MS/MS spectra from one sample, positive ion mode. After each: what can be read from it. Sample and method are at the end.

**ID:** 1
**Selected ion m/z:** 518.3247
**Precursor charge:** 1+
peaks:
[104.108,51.9] [C5H14NO+], [146.983,6.7] [C2H5NaO4P+], [313.276,4.4] [C19H37O3+], [459.251,100.0] [C21H41NaO7P+], [518.325,10.2] [C24H50NNaO7P+ (precursor)]
END
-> Probably LPC 16:0, C24H50NO7P, as [M+Na]+. Eluted at 7.7 min.

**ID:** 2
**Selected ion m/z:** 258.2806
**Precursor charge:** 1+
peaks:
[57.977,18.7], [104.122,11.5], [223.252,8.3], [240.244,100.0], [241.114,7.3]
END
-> Ion formula probably C16H36NO+. Eluted at 7.7 min.

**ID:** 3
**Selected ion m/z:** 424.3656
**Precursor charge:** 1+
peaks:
[99.118,5.5] [C7H15+], [111.118,7.0] [C8H15+], [133.087,100.0], [151.097,10.0] [C6H15O4+], [169.197,5.4] [C12H25+], [177.113,21.7], [195.123,8.3] [C8H19O5+], [239.150,29.5] [C10H23O6+], [252.272,5.2], [257.251,6.7]
[407.338,12.4] [C22H47O6+]
END
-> [M+NH4]+ of C22H46O6; probably Laureth-5, CCCCCCCCCCCCOCCOCCOCCOCCOCCO or a near isomer. Eluted at 7.7 min.
Ranked candidates for C22H46O6 [M+NH4]+: Laureth-5, CCCCCCCCCCCCOCCOCCOCCOCCOCCO, p=0.76; other, p=0.24

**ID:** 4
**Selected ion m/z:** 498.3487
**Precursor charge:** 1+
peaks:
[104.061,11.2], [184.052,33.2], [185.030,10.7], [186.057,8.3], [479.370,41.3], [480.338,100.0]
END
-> Ion formula probably C24H51NO7P+. The selected precursor is its M+2 isotope peak. Eluted at 7.7 min.

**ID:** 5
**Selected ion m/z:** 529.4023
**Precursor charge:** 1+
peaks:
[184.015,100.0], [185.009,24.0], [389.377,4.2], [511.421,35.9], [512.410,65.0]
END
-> Ion formula C32H53N2O4+; adduct and structure open. A better scan would help confirm this. Eluted at 7.8 min.

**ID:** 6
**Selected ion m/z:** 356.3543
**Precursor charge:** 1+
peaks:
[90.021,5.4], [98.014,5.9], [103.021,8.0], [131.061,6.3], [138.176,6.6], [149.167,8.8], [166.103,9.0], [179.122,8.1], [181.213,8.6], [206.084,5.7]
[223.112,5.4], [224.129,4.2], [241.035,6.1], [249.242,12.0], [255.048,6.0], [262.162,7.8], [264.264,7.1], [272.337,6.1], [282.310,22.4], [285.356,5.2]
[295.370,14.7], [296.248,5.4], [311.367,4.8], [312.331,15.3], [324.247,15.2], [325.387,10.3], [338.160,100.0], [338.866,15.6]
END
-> Ion formula probably C22H46NO2+. Much of the strong signal is not assigned to this ion. Eluted at 7.8 min.

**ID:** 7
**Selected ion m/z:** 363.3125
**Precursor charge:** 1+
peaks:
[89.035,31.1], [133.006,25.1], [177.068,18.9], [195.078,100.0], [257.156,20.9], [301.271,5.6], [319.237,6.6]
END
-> Ion formula C20H43O5+; adduct and structure open. A better scan would help confirm this. Much of the strong signal is not assigned to this ion. Eluted at 7.9 min.

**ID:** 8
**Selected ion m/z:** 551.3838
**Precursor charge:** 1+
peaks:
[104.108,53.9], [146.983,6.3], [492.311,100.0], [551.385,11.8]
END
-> Precursor loses C3H9N to 492.311. By mass alone: 104.108 C5H14NO+. Possible markers: 104.108 (choline). Formula: undetermined. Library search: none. Eluted at 8.0 min.

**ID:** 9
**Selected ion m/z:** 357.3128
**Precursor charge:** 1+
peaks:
[115.087,100.0] [C5H11N2O+], [130.087,34.7] [C6H12NO2+], [147.114,39.0] [C6H15N2O2+], [268.265,41.1] [C17H34NO+], [296.297,14.2] [C19H38NO+], [357.313,12.6] [C20H41N2O3+ (precursor)]
END
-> Likely formula C20H40N2O3 ([M+H]+, ion C20H41N2O3+). Eluted at 8.0 min.
Ranked candidates for C20H40N2O3 [M+H]+: N6-myristoyl lysine, CCCCCCCCCCCCCC(=O)NCCCCC(N)C(=O)O, p=0.24; 2,5-diaminopentanoic acid pentadecanoic acid, CCCCCCCCCCCCCCC(=O)NC(CCCN)C(=O)O, p=0.13; Lys-C14:0, CCCCCCCCCCCCCC(=O)NC(CCCCN)C(=O)O, p=0.13; other, p=0.50

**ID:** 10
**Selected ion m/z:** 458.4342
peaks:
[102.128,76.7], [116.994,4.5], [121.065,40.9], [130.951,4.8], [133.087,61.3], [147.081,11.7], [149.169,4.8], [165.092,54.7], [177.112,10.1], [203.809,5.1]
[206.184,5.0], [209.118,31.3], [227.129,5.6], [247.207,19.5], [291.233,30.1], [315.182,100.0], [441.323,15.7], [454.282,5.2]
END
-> By mass alone: 133.087 C6H13O3+, 121.065 C8H9O+, 102.128 C6H16N+. Possible markers: 133.087 (polyethylene glycol unit). Formula: undetermined. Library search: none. Eluted at 8.0 min.

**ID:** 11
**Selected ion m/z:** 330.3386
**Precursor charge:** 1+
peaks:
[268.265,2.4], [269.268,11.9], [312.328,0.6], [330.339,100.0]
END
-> Ion formula C20H44NO2+; adduct and structure open. A better scan would help confirm this. Eluted at 8.1 min.

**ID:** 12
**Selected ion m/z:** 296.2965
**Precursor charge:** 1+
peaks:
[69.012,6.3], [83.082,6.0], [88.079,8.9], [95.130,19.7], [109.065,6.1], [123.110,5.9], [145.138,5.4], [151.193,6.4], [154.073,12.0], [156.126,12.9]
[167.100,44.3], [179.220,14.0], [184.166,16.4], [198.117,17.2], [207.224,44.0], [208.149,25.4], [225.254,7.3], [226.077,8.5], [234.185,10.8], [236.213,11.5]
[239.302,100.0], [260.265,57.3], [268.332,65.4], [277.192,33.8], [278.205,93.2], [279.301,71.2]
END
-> Ion formula probably C19H38NO+. A better scan would help confirm this. Much of the strong signal is not assigned to this ion. Eluted at 8.1 min.

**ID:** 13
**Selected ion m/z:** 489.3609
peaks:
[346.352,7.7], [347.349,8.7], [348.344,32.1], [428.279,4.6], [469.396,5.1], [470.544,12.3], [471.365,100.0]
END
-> Ion formula probably C30H49O5+. A better scan would help confirm this. Much of the strong signal is not assigned to this ion. Eluted at 8.2 min.

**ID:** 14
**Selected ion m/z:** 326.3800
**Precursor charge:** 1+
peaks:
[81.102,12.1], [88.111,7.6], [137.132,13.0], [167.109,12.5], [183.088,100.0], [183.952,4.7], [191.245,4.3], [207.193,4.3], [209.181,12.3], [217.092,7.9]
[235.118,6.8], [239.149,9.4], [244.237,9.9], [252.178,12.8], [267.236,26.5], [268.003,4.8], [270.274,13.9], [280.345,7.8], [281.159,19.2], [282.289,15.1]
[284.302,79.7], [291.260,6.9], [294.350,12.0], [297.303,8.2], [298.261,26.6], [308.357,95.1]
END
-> Ion formula probably C22H48N+. Much of the strong signal is not assigned to this ion. Eluted at 8.2 min.

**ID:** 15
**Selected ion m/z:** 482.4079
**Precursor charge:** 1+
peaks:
[97.102,4.7] [C7H13+], [104.108,21.3], [117.092,5.4] [C6H13O2+], [133.087,100.0], [177.113,33.4], [195.123,6.4] [C8H19O5+], [239.150,7.2] [C10H23O6+], [271.267,5.5], [283.177,18.5] [C12H27O7+], [465.380,8.4] [C25H53O7+]
END
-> Ion formula C25H56NO7+; adduct and structure open. A better scan would help confirm this. Eluted at 8.3 min.

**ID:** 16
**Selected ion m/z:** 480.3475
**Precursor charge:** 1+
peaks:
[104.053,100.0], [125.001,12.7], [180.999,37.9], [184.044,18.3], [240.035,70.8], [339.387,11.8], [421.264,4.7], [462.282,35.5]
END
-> Ion formula C24H51NO6P+; adduct and structure open. A better scan would help confirm this. Much of the strong signal is not assigned to this ion. Eluted at 8.3 min.

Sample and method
Source: Homo sapiens
Instrument: LTQ Orbitrap Velos
Time: 48 h
Treatment: viral protein NSP8 plasmid
Strain: HEK293T
Material: cells
Data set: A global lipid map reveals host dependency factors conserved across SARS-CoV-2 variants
